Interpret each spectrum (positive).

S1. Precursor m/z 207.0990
97.065 (16, C6H9O+ (loss of C4H7NaO2)), 105.037 (13), 111.111 (12), 125.986 (5), 133.098 (16), 207.100 (100, C10H16NaO3+ (precursor))
Likely formula C10H16O3 ([M+Na]+, ion C10H16NaO3+). Retention time: 3.2 min.
Ranked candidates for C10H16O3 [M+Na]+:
ethyl (2Z)-3-ethoxy-4-methylpenta-2,4-dienoate, C=C(C)C(=CC(=O)OCC)OCC 10%
not listed 90%

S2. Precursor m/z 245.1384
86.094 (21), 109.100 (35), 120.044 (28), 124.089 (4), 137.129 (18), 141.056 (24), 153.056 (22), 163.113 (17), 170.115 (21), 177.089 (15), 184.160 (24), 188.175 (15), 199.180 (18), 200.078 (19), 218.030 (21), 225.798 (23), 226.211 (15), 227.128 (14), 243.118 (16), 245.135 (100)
Precursor loses H2O to 227.128. Retention time: 3.2 min.

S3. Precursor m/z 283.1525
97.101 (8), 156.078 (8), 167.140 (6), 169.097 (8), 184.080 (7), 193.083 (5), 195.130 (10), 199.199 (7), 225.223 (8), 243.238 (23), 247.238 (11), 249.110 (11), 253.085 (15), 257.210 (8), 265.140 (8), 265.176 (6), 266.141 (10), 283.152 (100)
Best ion formula, uncertain: C15H23O5+. A better scan would help confirm this. Retention time: 3.2 min.

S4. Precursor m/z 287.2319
184.169 (100, C11H22NO+ (loss of C4H9NO2)), 185.173 (15), 287.234 (31, C15H31N2O3+ (precursor))
Likely carboxymethyl-dimethyl-[3-(octanoylamino)propyl]azanium, CCCCCCCC(=O)NCCC[N+](C)(C)CC(=O)[O-] (C15H30N2O3, [M+H]+). A better scan would help confirm this. Retention time: 3.2 min.
Ranked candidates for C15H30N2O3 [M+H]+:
carboxymethyl-dimethyl-[3-(octanoylamino)propyl]azanium, CCCCCCCC(=O)NCCC[N+](C)(C)CC(=O)[O-] 72%
not listed 28%

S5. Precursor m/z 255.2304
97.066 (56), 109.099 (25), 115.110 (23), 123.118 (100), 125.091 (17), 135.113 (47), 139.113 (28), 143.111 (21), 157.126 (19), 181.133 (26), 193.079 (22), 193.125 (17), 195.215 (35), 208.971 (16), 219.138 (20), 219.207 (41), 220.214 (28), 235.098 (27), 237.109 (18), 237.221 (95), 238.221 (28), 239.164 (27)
Likely formula C16H30O2 ([M+H]+, ion C16H31O2+). Retention time: 3.2 min.

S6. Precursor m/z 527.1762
181.050 (100, C9H9O4+), 182.053 (12), 185.081 (24, C9H13O4+), 199.060 (12, C9H11O5+), 325.091 (4, C15H17O8+), 343.101 (13, C15H19O9+ (loss of C9H12O4))
Tentatively COc1cc(C(=O)OCC2OC(Oc3cc(OC)c(OC)c(OC)c3)C(O)C(O)C2O)cc(OC)c1O or a related isomer (C24H30O13, [M+H]+). Retention time: 3.2 min.
Ranked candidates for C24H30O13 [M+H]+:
COc1cc(C(=O)OCC2OC(Oc3cc(OC)c(OC)c(OC)c3)C(O)C(O)C2O)cc(OC)c1O 12%
COc1cc(OC)c(OC2OC(COC(=O)c3cc(OC)c(O)c(OC)c3)C(O)C(O)C2O)c(OC)c1 (in silico) 4%
not listed 84%

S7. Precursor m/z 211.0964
105.033 (55, C7H5O+ benzoyl), 149.060 (100, C9H9O2+ (loss of C2H6O2)), 150.064 (11), 164.117 (5), 211.099 (6)
Likely 2-(2-Hydroxyethoxy)ethyl benzoate, O=C(OCCOCCO)c1ccccc1 (C11H14O4, [M+H]+). Retention time: 3.3 min.
Ranked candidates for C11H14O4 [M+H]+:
2-(2-Hydroxyethoxy)ethyl benzoate, O=C(OCCOCCO)c1ccccc1 76%
not listed 24%

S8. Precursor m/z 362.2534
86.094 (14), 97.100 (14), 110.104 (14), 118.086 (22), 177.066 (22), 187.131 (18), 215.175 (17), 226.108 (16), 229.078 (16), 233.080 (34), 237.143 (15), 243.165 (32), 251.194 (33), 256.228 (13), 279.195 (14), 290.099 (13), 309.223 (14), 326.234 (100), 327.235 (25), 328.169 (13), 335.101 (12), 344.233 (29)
Best ion formula, uncertain: C18H36NO6+. A better scan would help confirm this. Some main peaks are unassigned, so the spectrum may be mixed. Retention time: 3.3 min.

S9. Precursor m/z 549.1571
115.964 (14), 177.115 (8), 183.111 (9), 203.959 (9), 204.065 (12), 231.037 (8), 233.067 (13, C9H13O7+), 263.086 (9, C21H11+), 283.151 (8, C13H24NaO5+), 295.049 (9), 307.100 (8), 319.923 (10), 333.166 (17, C17H26NaO5+), 337.105 (83, C18H18NaO5+), 337.185 (11), 351.211 (11), 359.178 (14), 374.087 (11), 505.258 (8), 515.302 (8), 519.097 (8), 549.155 (100, C24H30NaO13+ (precursor))
Best ion formula, uncertain: C24H30NaO13+. A better scan would help confirm this. Retention time: 3.3 min.

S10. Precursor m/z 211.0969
105.034 (26, C7H5O+ benzoyl), 105.069 (7, C8H9+ (loss of C3H6O4)), 109.101 (7, C8H13+ (loss of C3H2O4)), 149.060 (100, C9H9O2+ (loss of C2H6O2)), 150.061 (8), 158.980 (7), 165.123 (7), 192.114 (6), 211.098 (21, C11H15O4+ (precursor))
Likely 2-(2-Hydroxyethoxy)ethyl benzoate, O=C(OCCOCCO)c1ccccc1 (C11H14O4, [M+H]+). Retention time: 3.3 min.
Ranked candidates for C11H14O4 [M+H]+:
2-(2-Hydroxyethoxy)ethyl benzoate, O=C(OCCOCCO)c1ccccc1 73%
not listed 27%

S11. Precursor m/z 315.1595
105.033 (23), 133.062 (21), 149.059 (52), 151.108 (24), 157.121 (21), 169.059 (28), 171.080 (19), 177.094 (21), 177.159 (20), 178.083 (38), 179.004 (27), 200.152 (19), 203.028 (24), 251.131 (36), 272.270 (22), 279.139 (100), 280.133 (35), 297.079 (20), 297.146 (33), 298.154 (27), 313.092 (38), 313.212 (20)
Best ion formula, uncertain: C19H23O4+. Some main peaks are unassigned, so the spectrum may be mixed. Retention time: 3.3 min.

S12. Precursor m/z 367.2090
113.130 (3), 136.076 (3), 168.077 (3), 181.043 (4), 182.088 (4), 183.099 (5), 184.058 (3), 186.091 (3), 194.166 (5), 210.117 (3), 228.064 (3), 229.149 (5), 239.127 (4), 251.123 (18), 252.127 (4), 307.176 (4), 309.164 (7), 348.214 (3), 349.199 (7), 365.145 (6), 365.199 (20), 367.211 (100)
Best ion formula, uncertain: C18H32NaO6+. A better scan would help confirm this. Retention time: 3.3 min.

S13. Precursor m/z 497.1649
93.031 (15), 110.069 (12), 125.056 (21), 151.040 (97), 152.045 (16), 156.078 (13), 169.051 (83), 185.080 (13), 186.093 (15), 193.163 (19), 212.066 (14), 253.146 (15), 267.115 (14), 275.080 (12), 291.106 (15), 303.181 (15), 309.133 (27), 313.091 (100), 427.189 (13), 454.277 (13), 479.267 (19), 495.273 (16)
Best ion formula, uncertain: C23H29O12+. A better scan would help confirm this. Retention time: 3.3 min.

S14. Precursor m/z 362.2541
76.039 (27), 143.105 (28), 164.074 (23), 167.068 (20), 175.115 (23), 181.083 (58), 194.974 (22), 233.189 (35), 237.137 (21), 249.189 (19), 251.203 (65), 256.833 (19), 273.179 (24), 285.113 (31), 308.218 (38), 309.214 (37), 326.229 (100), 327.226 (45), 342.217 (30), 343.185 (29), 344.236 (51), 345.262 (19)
Composition C18H36NO6+; not identified further. A better scan would help confirm this. Some main peaks are unassigned, so the spectrum may be mixed. Retention time: 3.3 min.

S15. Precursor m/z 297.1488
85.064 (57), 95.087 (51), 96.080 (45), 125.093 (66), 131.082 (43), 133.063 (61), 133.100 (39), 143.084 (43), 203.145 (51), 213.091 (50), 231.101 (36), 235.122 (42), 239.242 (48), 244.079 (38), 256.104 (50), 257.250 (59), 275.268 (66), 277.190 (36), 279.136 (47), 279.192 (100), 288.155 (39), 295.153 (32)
Composition C19H21O3+; not identified further. A better scan would help confirm this. Some main peaks are unassigned, so the spectrum may be mixed. Retention time: 3.3 min.

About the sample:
Organism: Homo sapiens
Instrument: maXis
Preparation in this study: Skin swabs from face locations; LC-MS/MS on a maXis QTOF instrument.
Time: day 14, 84 hours after use
Treatment: Colgate facial cleanser
Material: facial skin swab
Study: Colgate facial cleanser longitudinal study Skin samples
Keywords: Facial cleanser, skin, temporal
Repository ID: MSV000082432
